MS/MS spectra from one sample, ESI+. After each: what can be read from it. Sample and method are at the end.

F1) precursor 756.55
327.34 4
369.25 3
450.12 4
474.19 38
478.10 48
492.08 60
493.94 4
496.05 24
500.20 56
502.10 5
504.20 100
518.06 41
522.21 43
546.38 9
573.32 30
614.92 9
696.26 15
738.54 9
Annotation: Best ion formula, uncertain: C42H79NO8P+. This scan alone may not settle the call. Elutes at 1228 s.

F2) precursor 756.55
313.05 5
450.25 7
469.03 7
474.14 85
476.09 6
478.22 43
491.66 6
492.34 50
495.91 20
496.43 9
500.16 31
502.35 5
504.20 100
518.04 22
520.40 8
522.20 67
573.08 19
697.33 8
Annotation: Best ion formula, uncertain: C42H79NO8P+. This scan alone may not settle the call. Elutes at 1235 s.

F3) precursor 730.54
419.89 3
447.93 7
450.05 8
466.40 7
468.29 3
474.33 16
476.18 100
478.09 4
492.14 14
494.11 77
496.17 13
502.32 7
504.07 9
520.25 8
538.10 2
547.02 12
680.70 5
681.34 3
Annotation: Best ion formula, uncertain: C40H77NO8P+. This scan alone may not settle the call. Elutes at 1151 s.

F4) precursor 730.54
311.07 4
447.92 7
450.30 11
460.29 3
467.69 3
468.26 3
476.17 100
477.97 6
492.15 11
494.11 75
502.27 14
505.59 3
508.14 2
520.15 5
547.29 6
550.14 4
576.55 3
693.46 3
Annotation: Best ion formula, uncertain: C40H77NO8P+. This scan alone may not settle the call. Elutes at 1146 s.

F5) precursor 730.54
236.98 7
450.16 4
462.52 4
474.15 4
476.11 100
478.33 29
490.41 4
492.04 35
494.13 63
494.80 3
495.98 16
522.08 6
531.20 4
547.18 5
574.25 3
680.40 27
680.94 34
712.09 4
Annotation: Best ion formula, uncertain: C40H77NO8P+. This scan alone may not settle the call. Elutes at 1157 s.

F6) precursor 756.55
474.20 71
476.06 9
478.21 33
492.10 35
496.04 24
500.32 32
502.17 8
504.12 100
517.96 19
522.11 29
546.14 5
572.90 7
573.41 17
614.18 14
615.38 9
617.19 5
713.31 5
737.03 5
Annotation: Best ion formula, uncertain: C42H79NO8P+. Elutes at 1231 s.

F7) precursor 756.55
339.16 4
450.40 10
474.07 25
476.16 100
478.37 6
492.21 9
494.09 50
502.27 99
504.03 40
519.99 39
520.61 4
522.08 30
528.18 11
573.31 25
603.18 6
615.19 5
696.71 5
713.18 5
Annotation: Best ion formula, uncertain: C42H79NO8P+. Elutes at 1182 s.

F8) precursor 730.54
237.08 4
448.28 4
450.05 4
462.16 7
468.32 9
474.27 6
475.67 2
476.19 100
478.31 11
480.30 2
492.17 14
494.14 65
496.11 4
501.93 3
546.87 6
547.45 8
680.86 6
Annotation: Best ion formula, uncertain: C40H77NO8P+. This scan alone may not settle the call. Elutes at 1154 s.

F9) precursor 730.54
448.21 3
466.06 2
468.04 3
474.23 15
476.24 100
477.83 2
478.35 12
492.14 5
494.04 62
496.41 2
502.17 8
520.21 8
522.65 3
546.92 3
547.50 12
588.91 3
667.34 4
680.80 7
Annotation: Best ion formula, uncertain: C40H77NO8P+. This scan alone may not settle the call. Elutes at 1150 s.

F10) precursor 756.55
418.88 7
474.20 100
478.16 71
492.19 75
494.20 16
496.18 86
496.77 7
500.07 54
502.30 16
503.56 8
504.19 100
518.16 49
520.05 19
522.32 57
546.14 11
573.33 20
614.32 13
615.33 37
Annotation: Best ion formula, uncertain: C42H79NO8P+. Elutes at 1226 s.

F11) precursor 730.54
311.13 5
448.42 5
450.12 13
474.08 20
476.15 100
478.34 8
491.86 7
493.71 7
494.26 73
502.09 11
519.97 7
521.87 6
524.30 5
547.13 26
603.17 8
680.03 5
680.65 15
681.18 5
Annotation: Best ion formula, uncertain: C40H77NO8P+. This scan alone may not settle the call. Elutes at 1155 s.

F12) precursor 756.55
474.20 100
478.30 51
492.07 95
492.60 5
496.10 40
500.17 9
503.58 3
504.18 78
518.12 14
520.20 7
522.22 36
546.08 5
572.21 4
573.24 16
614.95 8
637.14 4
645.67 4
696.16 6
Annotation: Best ion formula, uncertain: C42H79NO8P+. This scan alone may not settle the call. Elutes at 1234 s.

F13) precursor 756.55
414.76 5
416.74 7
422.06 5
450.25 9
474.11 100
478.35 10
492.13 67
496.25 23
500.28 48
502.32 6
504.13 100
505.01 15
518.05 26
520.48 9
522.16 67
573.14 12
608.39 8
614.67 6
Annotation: Best ion formula, uncertain: C42H79NO8P+. This scan alone may not settle the call. Elutes at 1232 s.

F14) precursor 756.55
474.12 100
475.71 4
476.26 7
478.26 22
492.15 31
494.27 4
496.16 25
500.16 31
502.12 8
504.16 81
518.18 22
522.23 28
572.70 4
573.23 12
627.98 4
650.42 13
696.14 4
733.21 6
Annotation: Best ion formula, uncertain: C42H79NO8P+. This scan alone may not settle the call. Elutes at 1223 s.

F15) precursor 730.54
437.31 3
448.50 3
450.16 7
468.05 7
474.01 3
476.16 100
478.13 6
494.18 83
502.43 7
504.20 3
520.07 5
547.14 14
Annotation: Best ion formula, uncertain: C40H77NO8P+. This scan alone may not settle the call. Elutes at 1145 s.

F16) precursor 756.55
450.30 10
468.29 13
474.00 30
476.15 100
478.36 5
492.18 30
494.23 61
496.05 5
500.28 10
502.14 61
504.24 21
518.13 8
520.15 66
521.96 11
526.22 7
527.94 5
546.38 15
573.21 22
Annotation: Best ion formula, uncertain: C42H79NO8P+. Elutes at 1181 s.

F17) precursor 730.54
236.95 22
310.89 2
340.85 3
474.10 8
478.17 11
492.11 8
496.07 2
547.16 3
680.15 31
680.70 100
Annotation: Best ion formula, uncertain: C40H77NO8P+. This scan alone may not settle the call. Elutes at 1196 s.

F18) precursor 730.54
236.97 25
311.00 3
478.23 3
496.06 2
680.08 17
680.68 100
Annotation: Best ion formula, uncertain: C40H77NO8P+. This scan alone may not settle the call. Elutes at 1205 s.

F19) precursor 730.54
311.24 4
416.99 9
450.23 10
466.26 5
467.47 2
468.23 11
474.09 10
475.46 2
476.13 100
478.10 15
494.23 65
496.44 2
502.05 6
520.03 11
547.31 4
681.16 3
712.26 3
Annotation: Best ion formula, uncertain: C40H77NO8P+. This scan alone may not settle the call. Elutes at 1147 s.

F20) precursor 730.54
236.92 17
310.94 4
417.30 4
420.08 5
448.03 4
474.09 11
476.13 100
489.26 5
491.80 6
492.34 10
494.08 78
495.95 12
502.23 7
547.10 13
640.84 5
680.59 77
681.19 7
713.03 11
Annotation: Best ion formula, uncertain: C40H77NO8P+. This scan alone may not settle the call. Elutes at 1158 s.

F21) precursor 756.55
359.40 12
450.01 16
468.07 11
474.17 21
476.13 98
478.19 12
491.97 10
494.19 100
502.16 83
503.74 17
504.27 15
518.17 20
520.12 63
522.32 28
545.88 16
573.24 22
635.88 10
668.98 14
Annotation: Best ion formula, uncertain: C42H79NO8P+. Elutes at 1185 s.

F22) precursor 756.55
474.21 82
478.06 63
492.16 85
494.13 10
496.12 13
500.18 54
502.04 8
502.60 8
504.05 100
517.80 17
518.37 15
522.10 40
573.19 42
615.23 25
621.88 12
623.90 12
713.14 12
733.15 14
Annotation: Best ion formula, uncertain: C42H79NO8P+. Elutes at 1227 s.

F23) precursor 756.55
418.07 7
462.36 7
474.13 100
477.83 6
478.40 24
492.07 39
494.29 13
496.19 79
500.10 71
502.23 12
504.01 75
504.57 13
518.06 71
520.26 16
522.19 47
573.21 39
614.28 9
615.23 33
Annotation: Best ion formula, uncertain: C42H79NO8P+. Elutes at 1225 s.

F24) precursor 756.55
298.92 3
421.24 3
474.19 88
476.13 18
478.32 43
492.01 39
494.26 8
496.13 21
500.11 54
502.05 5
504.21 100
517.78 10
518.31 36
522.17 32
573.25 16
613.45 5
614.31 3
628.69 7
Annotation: Best ion formula, uncertain: C42H79NO8P+. Elutes at 1222 s.

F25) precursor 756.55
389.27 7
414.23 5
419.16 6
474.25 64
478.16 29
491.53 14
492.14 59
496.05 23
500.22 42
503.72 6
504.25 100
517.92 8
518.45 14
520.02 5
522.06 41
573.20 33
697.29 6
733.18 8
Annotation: Best ion formula, uncertain: C42H79NO8P+. This scan alone may not settle the call. Elutes at 1236 s.

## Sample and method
Sample origin: Homo sapiens
Preparation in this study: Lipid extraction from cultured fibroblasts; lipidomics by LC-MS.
Sample metadata: material: fibroblast cells; treatment: mock infection
Project: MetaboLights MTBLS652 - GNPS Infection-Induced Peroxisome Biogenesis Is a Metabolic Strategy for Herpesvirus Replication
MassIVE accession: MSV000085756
